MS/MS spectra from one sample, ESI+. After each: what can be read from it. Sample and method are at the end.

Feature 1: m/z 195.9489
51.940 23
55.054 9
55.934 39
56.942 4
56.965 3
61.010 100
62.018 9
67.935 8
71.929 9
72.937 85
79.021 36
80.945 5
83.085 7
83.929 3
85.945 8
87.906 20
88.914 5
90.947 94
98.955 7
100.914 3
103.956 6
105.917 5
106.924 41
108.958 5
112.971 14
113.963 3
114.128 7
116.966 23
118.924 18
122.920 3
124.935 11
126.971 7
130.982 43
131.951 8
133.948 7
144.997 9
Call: Reads as inorganic or metal-containing ion. (p = 0.80). Observed at 128 s.

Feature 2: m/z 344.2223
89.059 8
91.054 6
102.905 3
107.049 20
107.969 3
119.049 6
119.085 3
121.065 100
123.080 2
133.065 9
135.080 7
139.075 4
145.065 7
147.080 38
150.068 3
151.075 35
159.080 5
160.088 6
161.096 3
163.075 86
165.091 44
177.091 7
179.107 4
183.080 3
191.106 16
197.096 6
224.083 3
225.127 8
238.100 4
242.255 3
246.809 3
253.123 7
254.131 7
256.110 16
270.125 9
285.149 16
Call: Main product ions: 163.075 C10H11O2+, 121.065 C8H9O+. Tentative composition C21H30NO3+. (p = 0.64). Observed at 300 s.

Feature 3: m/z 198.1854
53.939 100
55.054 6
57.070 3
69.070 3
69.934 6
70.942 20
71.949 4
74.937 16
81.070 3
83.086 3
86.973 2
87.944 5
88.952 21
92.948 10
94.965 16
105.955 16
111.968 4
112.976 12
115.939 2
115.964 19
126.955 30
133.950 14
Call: Tentative composition C12H24NO+. This spectrum alone may not be enough to confirm it. Some main peaks are unassigned, so the spectrum may be mixed. Observed at 452 s.

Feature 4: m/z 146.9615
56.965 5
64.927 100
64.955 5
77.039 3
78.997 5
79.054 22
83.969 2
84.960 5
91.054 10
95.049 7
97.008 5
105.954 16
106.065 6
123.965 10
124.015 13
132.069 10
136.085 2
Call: No confident match or formula. Observed at 464 s.

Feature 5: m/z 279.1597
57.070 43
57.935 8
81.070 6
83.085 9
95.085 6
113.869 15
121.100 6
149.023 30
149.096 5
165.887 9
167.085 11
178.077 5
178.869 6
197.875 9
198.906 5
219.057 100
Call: Peaks explained: 167.085 C13H11+, 149.023 C8H5O3+, 121.100 C9H13+, 83.085 C6H11+, 81.070 C6H9+, 57.070 C4H9+. Likely formula C16H22O4 ([M+H]+, ion C16H23O4+). Observed at 535 s.

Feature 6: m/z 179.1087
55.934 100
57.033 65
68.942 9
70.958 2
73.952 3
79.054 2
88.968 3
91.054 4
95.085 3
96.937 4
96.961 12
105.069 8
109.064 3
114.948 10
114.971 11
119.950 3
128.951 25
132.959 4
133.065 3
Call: Not annotated. Observed at 563 s.

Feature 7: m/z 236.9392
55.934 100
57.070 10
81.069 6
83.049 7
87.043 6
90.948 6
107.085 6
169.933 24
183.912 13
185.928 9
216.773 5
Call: Reads as inorganic or metal-containing ion. (p = 0.80). Observed at 572 s.

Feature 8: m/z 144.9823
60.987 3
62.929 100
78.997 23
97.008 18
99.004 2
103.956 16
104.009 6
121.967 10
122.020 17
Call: Reads as inorganic or metal-containing ion. (p = 0.80). Observed at 584 s.

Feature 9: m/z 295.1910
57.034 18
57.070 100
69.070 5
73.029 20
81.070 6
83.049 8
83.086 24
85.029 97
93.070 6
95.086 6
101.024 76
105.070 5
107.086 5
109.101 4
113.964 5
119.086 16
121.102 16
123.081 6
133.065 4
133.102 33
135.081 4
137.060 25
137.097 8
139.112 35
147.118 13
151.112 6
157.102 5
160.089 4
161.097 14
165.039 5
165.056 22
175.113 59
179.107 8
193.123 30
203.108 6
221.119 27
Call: Likely formula C17H26O4 ([M+H]+, ion C17H27O4+). This scan alone may not settle the call. (p = 0.82). Observed at 610 s.

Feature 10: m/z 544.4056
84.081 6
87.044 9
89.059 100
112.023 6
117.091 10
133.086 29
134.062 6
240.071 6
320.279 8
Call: Fragments: 133.086 C6H13O3+, 89.059 C4H9O2+. Tentatively CCCCCCCCOCCOCCOCCOCCOCCOCCOCCOCCOCCO (C26H54O10, [M+NH4]+). (p = 0.62). Observed at 629 s.
Possible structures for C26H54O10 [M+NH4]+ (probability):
  0.62 CCCCCCCCOCCOCCOCCOCCOCCOCCOCCOCCOCCO
  0.04 CCCCC(CC)COCCOCCOCCOCCOCCOCCOCCOCCOCCO
  0.34 other

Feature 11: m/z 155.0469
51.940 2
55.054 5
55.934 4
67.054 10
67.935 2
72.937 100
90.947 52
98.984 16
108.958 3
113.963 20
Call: Precursor loses C4H8 to 98.984. Fragment formulas: 98.984 H4O4P+, 55.054 C4H7+. Tentative composition C4H12O4P+. Some main peaks are unassigned, so the spectrum may be mixed. Observed at 699 s.

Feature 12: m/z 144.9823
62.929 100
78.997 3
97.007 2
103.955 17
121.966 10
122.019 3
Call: Reads as inorganic or metal-containing ion. (p = 0.80). Observed at 722 s.

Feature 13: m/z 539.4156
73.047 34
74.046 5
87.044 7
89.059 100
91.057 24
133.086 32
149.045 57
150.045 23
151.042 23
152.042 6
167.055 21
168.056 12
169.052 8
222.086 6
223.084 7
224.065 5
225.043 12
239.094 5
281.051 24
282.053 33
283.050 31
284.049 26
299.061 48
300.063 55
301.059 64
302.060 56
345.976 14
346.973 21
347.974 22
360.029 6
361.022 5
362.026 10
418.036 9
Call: No annotation. Observed at 812 s.

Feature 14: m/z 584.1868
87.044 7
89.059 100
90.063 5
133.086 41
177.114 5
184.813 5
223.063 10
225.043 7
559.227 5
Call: Not annotated. Observed at 813 s.

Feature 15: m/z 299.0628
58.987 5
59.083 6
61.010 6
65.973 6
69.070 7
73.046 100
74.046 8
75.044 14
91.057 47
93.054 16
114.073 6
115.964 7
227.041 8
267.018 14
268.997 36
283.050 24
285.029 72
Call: Unassigned. Observed at 842 s.

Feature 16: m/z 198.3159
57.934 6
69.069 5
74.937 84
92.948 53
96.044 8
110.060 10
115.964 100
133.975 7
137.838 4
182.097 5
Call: Unassigned. Observed at 851 s.

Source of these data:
Study design: Test dataset for a metabolomics workshop on feature-based molecular networking. Extracts of three Piper species were analysed by untargeted LC-MS/MS with blanks and system suitability runs.
Sample metadata: run type: blank; method: Orbitrap ID-X, LC-MS/MS
Title: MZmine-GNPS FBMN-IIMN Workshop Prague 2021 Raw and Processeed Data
